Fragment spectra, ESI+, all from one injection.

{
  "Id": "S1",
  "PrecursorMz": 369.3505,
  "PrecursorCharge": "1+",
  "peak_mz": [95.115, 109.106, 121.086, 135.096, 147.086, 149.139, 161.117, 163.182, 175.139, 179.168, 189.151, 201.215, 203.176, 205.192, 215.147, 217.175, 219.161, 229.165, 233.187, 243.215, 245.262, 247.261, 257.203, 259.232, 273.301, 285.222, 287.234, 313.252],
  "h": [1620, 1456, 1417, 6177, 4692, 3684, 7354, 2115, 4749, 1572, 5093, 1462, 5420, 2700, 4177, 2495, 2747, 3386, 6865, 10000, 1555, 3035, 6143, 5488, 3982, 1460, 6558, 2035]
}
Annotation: Tentative composition C27H45+. A better scan would help confirm this. Some main peaks are unassigned, so the spectrum may be mixed. Elutes at 29.2 min.

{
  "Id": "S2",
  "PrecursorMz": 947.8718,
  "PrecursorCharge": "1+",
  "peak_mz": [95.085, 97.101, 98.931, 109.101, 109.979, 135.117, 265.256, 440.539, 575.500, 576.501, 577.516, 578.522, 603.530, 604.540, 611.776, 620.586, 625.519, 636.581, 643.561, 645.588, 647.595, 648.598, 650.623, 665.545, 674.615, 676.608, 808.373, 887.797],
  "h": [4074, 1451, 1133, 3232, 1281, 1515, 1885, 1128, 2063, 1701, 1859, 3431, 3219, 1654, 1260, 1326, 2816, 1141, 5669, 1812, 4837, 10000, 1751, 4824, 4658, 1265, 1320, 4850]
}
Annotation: Tentative composition C59H115N2O6+. A better scan would help confirm this. Confidence 0.78. Elutes at 29.2 min.
Peak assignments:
- 676.608 C42H80N2O4+•
- 665.545 C39H73N2O6+
- 643.561 C37H75N2O6+
- 603.530 C34H71N2O6+
- 575.500 C32H67N2O6+
- 135.117 C10H15+
- 109.101 C8H13+
- 97.101 C7H13+
- 95.085 C7H11+

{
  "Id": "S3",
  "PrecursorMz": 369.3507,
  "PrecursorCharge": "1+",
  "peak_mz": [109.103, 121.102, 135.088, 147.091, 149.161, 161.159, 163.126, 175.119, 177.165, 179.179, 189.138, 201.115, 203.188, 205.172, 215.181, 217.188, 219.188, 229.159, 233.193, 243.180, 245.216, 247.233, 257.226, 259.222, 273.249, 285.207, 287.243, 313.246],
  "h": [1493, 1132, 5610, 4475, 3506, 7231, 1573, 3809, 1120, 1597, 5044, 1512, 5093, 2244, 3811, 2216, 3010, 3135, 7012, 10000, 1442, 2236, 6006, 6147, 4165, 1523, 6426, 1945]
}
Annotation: Ion formula C27H45+; adduct and structure open. A better scan would help confirm this. Some main peaks are unassigned, so the spectrum may be mixed. Elutes at 29.6 min.

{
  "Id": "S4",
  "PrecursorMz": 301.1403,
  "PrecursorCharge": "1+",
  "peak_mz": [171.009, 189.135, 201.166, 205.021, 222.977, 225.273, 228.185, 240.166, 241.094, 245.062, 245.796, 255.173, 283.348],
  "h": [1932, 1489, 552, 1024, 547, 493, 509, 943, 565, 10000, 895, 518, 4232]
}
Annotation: Tentative composition C16H22NaO4+. A better scan would help confirm this. Elutes at 29.7 min.

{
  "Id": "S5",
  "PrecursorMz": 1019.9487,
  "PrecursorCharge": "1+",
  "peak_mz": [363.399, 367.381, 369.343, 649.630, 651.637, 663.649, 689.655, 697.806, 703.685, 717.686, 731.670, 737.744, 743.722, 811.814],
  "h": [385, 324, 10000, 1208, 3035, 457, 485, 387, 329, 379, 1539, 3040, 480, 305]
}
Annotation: Tentative composition C72H123O2+. A better scan would help confirm this. Some main peaks are unassigned, so the spectrum may be mixed. Elutes at 29.0 min.

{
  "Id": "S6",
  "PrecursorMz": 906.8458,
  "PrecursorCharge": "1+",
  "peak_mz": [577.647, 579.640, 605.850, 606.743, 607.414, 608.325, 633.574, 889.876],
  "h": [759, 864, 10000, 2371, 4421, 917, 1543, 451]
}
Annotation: Ion formula C57H112NO6+; adduct and structure open. Elutes at 29.1 min.

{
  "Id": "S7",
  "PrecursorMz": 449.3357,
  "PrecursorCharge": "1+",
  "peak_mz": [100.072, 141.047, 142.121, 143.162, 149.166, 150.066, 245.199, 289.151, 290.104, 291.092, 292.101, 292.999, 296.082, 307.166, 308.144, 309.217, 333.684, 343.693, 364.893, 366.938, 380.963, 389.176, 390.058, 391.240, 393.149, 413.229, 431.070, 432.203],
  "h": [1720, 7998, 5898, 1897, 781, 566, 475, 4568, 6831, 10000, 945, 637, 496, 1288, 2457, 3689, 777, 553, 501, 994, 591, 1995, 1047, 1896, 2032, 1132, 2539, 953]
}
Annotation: Tentative composition C26H45N2O4+. A better scan would help confirm this. Some main peaks are unassigned, so the spectrum may be mixed. Elutes at 29.6 min.

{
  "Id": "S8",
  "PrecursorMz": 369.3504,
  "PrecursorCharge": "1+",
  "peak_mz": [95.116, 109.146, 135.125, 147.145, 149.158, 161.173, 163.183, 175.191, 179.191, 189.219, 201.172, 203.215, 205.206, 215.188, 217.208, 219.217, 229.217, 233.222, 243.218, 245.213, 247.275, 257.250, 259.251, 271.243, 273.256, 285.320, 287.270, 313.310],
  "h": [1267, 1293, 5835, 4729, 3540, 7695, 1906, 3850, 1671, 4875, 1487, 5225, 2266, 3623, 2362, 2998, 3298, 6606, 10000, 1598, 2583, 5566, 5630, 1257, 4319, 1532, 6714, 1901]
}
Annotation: Tentative composition C27H45+. A better scan would help confirm this. Some main peaks are unassigned, so the spectrum may be mixed. Elutes at 29.0 min.

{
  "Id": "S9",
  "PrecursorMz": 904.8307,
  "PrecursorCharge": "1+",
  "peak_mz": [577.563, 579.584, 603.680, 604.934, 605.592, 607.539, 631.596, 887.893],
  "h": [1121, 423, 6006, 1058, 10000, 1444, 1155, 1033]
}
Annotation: Tentative composition C57H110NO6+. Elutes at 28.8 min.

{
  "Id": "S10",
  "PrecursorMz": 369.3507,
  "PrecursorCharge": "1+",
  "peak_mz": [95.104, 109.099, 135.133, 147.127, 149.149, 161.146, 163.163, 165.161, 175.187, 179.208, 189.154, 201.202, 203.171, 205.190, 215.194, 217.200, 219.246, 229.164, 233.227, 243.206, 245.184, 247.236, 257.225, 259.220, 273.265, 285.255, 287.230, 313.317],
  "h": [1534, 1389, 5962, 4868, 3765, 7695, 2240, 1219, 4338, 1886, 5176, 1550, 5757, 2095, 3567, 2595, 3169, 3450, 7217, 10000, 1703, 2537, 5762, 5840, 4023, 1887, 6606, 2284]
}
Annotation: Tentative composition C27H45+. A better scan would help confirm this. Some main peaks are unassigned, so the spectrum may be mixed. Elutes at 29.8 min.

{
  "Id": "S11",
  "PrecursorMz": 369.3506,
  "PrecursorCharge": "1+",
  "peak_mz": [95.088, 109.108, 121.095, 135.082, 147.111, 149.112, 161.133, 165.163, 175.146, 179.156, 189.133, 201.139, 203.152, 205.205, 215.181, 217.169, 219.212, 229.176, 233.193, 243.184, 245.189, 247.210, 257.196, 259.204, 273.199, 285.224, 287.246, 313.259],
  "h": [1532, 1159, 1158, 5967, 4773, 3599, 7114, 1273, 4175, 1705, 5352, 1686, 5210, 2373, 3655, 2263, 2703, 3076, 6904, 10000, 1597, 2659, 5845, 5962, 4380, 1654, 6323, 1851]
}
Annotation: Tentative composition C27H45+. A better scan would help confirm this. Some main peaks are unassigned, so the spectrum may be mixed. Elutes at 29.4 min.

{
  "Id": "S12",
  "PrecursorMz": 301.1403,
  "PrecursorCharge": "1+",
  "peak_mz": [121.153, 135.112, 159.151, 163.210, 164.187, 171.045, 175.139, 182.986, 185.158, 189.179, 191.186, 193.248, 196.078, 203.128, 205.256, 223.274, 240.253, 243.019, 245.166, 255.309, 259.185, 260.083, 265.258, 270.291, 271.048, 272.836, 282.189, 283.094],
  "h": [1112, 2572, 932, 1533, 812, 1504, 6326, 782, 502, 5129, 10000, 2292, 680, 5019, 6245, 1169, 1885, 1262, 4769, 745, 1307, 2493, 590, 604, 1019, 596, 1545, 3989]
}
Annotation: Tentative composition C16H22NaO4+. Elutes at 28.9 min.

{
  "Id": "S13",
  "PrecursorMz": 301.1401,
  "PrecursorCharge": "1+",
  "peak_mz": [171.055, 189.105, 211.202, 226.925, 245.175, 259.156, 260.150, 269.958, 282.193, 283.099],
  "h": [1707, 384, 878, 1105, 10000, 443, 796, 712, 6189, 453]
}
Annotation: Tentative composition C16H22NaO4+. A better scan would help confirm this. Elutes at 29.5 min.

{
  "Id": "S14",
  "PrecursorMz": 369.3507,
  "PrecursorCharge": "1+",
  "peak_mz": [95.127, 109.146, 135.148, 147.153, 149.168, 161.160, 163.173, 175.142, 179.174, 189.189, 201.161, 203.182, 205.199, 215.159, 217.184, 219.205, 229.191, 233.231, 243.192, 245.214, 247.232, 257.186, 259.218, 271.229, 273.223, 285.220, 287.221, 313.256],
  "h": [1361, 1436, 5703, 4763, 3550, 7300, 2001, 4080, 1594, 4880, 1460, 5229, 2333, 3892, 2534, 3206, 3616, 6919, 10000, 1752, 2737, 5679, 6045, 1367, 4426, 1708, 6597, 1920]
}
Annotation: Tentative composition C27H45+. A better scan would help confirm this. Some main peaks are unassigned, so the spectrum may be mixed. Elutes at 28.9 min.

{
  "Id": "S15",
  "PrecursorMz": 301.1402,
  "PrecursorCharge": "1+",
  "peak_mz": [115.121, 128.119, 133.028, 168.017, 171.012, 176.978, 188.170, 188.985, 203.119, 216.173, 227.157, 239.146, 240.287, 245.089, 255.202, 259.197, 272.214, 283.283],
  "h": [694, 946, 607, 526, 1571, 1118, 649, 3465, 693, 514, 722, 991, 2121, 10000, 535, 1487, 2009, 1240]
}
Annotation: Tentative composition C16H22NaO4+. A better scan would help confirm this. Elutes at 29.3 min.

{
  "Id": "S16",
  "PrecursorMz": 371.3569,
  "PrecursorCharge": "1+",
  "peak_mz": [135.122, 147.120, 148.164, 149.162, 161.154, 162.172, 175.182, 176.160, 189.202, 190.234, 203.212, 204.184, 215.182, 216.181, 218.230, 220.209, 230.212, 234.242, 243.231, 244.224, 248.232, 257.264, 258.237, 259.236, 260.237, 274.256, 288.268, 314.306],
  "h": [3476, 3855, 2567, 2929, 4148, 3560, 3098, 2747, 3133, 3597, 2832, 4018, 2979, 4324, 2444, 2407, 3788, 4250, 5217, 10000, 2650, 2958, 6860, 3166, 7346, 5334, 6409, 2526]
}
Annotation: Tentative composition C27H45+. The selected precursor is its M+2 isotope peak. Elutes at 29.1 min.

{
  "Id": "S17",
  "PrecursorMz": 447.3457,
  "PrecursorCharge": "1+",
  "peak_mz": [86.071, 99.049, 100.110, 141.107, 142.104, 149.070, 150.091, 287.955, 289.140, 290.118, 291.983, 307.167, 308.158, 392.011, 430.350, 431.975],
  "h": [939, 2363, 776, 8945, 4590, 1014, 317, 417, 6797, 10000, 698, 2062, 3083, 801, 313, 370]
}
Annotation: Tentative composition C28H47O4+. A better scan would help confirm this. Some main peaks are unassigned, so the spectrum may be mixed. Elutes at 29.5 min.

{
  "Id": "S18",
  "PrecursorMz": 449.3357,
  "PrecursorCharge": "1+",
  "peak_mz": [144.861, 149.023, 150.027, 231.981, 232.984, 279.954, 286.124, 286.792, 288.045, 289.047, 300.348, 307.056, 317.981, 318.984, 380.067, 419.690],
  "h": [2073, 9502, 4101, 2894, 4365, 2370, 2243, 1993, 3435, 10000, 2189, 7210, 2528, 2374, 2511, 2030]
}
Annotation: Tentative composition C26H45N2O4+. A better scan would help confirm this. Elutes at 29.6 min.

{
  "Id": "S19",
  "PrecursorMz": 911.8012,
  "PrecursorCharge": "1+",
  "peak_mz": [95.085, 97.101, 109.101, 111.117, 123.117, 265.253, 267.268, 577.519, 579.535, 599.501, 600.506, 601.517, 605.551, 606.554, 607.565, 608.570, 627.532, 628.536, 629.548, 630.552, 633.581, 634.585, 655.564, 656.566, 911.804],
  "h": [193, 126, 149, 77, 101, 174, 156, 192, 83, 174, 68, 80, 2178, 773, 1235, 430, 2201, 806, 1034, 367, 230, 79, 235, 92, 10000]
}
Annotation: Ion C57H108NaO6+, likely [M+Na]+ of C57H108O6; structure open. Class: Glycerolipids. Confidence 0.87. Elutes at 29.2 min.
Peak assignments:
- 911.804 C57H108NaO6+ precursor
- 655.564 C41H76NaO4+
- 627.532 C39H72NaO4+
- 605.551 C39H73O4+
- 599.501 C37H68NaO4+
- 577.519 C37H69O4+
- 267.268 C18H35O+
- 265.253 C18H33O+
- 123.117 C9H15+
- 109.101 C8H13+
- 97.101 C7H13+
- 95.085 C7H11+

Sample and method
Source: Homo sapiens
Material: plasma
Method: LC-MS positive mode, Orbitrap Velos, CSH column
Extract: modified Folch chloroform/methanol
Dataset: From prevention to disease perturbations: A multi-omic assessment of exercise and myocardial infarctions
